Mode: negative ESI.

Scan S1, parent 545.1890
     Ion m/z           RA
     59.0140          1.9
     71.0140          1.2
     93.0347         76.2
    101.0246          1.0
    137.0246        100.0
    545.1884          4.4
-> Low-mass fragments fit 93.0347 C6H5O-. Commonly read as 93.0347 (phenolate), though other structures fit. Tentative formulas, best first: C35H30O4P- 0.50; C24H33O14- 0.35. The first would be C35H31O4P as [M-H]-. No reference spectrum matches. Energy setting: 27.5.

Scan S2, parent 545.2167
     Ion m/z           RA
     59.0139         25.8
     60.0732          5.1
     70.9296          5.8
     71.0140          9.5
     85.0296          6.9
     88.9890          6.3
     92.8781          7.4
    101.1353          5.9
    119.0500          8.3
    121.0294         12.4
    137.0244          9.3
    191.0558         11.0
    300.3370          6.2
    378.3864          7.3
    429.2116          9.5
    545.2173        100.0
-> Low-mass fragments fit 85.0296 C4H5O2-, 71.0140 C3H3O2-, 59.0139 C2H3O2-. Tentative formulas, best first: C32H33O8- 0.40. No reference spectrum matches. Energy setting: 27.5.

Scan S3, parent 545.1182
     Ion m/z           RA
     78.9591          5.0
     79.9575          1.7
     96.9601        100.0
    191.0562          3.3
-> Likely inorganic or metal-containing ion. Energy setting: 27.5.

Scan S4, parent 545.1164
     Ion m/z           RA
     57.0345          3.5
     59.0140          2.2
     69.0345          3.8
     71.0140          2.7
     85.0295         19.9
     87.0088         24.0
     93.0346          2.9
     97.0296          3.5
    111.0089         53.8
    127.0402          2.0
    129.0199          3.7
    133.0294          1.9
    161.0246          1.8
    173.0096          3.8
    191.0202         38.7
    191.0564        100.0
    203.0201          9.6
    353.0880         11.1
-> Tentative formulas, best first: C22H25O16- 0.54. The first would be C22H26O16 as [M-H]-. If C22H25O16-: peaks explained: 353.0880 C16H17O9-, 203.0201 C7H7O7-, 191.0564 C7H11O6-, 191.0202 C6H7O7-, 111.0089 C5H3O3-, 87.0088 C3H3O3-, 85.0295 C4H5O2-. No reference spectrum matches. Energy setting: 27.5.

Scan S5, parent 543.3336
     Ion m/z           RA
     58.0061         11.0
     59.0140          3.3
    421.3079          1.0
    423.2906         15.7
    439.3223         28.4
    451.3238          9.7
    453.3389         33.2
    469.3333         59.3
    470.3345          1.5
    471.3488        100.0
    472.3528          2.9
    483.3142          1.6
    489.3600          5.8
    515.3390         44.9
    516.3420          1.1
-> Neutral losses: CO to 515.3390, C2H2O3 to 469.3333. Tentative formulas, best first: C32H47O7- 0.60. The first would be C32H48O7 as [M-H]-. If C32H47O7-: fragments: 515.3390 C31H47O6-, 471.3488 C30H47O4-, 469.3333 C30H45O4-, 453.3389 C30H45O3-, 451.3238 C30H43O3-, 439.3223 C29H43O3-, 423.2906 C28H39O3-. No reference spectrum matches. Energy setting: 27.5.

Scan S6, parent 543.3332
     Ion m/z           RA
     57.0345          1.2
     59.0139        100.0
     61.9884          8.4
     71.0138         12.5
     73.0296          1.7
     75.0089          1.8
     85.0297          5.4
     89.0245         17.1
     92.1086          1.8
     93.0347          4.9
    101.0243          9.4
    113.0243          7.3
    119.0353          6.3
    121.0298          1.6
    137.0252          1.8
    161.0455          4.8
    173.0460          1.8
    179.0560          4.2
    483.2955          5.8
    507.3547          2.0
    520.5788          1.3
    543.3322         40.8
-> Tentative formulas, best first: C32H47O7- 0.84. The first would be C32H48O7 as [M-H]-. If C32H47O7-: fragments: 179.0560 C6H11O6-, 161.0455 C6H9O5-, 119.0353 C4H7O4-, 113.0243 C5H5O3-, 101.0243 C4H5O3-, 93.0347 C6H5O-, 89.0245 C3H5O3-, 85.0297 C4H5O2-, 71.0138 C3H3O2-, 59.0139 C2H3O2-. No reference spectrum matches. Energy setting: 27.5.

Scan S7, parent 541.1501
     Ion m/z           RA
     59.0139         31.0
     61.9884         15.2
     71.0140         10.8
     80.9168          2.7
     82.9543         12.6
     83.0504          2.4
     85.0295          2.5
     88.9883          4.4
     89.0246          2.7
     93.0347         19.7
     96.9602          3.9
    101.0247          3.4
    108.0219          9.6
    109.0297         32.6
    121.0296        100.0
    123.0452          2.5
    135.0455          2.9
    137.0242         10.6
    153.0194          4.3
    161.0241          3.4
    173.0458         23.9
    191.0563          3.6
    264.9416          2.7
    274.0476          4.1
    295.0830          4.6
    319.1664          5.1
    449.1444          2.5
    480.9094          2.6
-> Low-mass fragments fit 173.0458 C7H9O5-, 109.0297 C6H5O2-, 93.0347 C6H5O-, 71.0140 C3H3O2-, 59.0139 C2H3O2-. Commonly read as 93.0347 (phenolate), though other structures fit. Tentative formulas, best first: C23H29N2O11S- 0.08. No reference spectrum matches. Energy setting: 27.5.

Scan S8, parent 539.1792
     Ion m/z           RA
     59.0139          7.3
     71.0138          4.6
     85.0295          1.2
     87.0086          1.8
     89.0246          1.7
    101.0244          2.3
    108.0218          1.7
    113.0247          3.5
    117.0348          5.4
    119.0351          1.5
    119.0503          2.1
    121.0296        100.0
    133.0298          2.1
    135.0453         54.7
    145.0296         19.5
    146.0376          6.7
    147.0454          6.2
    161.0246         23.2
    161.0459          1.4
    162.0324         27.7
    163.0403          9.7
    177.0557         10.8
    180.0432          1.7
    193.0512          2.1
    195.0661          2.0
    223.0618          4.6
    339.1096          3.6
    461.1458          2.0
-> Low-mass fragments fit 59.0139 C2H3O2-. Tentative formulas, best first: C22H35O13S- 0.10. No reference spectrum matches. Energy setting: 27.5.

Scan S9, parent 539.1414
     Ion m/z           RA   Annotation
     59.0140          3.1
     71.0140          1.8
     75.0088          3.0
     85.0297          1.8
     87.0089          1.0
     89.0248          1.1
     93.0348          1.8
     96.9601          6.9
     97.0297          1.1
     99.0090          1.0
    121.0297        100.0    C7H5O2-
    137.0249          1.1
    137.0972          1.2
    155.1081          3.5
    177.0411          2.6
    191.0562          2.0
    199.0981          1.6
    239.0565         15.2  C11H11O6-
    441.1056          1.4
-> Ion formula probably C24H27O14-. Energy setting: 27.5.

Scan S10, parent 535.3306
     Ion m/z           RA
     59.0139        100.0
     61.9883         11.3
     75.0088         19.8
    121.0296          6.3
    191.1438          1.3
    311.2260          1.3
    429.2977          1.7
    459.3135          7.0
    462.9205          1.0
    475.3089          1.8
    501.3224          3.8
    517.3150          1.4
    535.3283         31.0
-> Low-mass fragments fit 75.0088 C2H3O3-, 59.0139 C2H3O2-. Formula: undetermined. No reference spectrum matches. Energy setting: 27.5.

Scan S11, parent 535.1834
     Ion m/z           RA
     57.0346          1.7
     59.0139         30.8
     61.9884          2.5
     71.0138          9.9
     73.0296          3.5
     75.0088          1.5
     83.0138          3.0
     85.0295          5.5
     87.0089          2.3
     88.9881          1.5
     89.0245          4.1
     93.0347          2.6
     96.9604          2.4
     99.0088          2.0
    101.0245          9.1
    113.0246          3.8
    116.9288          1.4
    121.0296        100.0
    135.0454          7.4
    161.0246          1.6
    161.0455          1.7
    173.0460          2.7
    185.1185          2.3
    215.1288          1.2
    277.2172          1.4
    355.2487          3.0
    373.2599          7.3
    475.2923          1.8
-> Low-mass fragments fit 101.0245 C4H5O3-, 85.0295 C4H5O2-, 71.0138 C3H3O2-, 59.0139 C2H3O2-. Tentative formulas, best first: C27H27N4O8- 0.25. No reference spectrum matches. Energy setting: 27.5.

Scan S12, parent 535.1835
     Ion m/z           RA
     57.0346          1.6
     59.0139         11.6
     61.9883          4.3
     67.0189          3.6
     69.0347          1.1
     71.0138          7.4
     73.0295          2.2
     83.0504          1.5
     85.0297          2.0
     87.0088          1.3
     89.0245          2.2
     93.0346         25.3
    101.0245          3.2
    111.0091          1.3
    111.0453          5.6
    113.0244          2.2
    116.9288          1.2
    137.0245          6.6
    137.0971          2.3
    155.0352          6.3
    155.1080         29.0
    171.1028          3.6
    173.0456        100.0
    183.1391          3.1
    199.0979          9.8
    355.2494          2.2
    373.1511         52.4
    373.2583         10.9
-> Low-mass fragments fit 155.1080 C9H15O2-, 155.0352 C7H7O4-, 111.0453 C6H7O2-, 93.0346 C6H5O-, 71.0138 C3H3O2-, 59.0139 C2H3O2-. Commonly read as 93.0346 (phenolate), though other structures fit. Tentative formulas, best first: C26H31O12- 0.34. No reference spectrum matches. Energy setting: 27.5.

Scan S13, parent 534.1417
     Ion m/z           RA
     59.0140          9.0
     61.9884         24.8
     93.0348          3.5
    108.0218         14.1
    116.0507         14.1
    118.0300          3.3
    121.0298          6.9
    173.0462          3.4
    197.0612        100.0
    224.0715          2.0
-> Low-mass fragments fit 116.0507 C8H6N-, 59.0140 C2H3O2-. Tentative formulas, best first: C28H24NO10- 0.30. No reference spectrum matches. Energy setting: 27.5.

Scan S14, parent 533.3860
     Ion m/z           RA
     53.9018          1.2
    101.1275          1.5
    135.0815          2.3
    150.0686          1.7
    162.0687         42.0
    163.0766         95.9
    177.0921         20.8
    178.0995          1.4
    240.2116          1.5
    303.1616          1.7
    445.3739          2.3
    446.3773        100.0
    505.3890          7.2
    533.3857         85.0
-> Tentative formulas, best first: C32H53O6- 0.38; C33H49N4O2- 0.12. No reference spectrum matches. Energy setting: 27.5.

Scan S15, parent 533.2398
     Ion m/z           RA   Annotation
     59.0139        100.0    C2H3O2-
     61.9884          5.1
     71.0141          3.6
     85.0298          1.1
     87.0088          1.1
     92.1012          2.0
     93.0347          1.5
     96.9602          1.8
    101.0244          1.0
    113.0249          1.6
    116.9286          3.2
    121.0296         40.2    C7H5O2-
    135.0454         24.7    C8H7O2-
    137.0240          1.5
    163.0404          4.6    C9H7O3-
    191.0562          1.7
    193.0510          1.0
    223.0647          1.0
    311.2223          1.0
-> Ion formula probably C28H37O10-. Energy setting: 27.5.

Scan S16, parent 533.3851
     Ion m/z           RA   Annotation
     59.0139         72.0    C2H3O2-
    487.3438        100.0 C30H47O5- (loss of C2H6O)
    488.3484          3.2
-> Ion formula probably C32H53O6-. Energy setting: 27.5.

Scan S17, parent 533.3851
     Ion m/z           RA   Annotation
     59.0139        100.0    C2H3O2-
     61.9884          2.7
    487.3441         81.0 C30H47O5- (loss of C2H6O)
-> Ion formula probably C32H53O6-. Energy setting: 27.5.

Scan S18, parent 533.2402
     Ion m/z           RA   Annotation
     59.0139        100.0    C2H3O2-
    121.0296          9.4    C7H5O2-
    135.0454          6.3    C8H7O2-
-> Ion formula probably C28H37O10-. Energy setting: 27.5.

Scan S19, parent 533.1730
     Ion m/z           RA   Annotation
     59.0139          1.5
     85.0296          9.0    C4H5O2-
     87.0088          2.1
     93.0346          2.8
    109.0297          1.0
    111.0453          1.1
    127.0401          2.4
    173.0456          1.4
    191.0565        100.0   C7H11O6-
-> Ion formula probably C19H33O17-. Energy setting: 27.5.

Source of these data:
Organism listed for the study: Prunus persica
Acquired on: Q Exactive
Dataset: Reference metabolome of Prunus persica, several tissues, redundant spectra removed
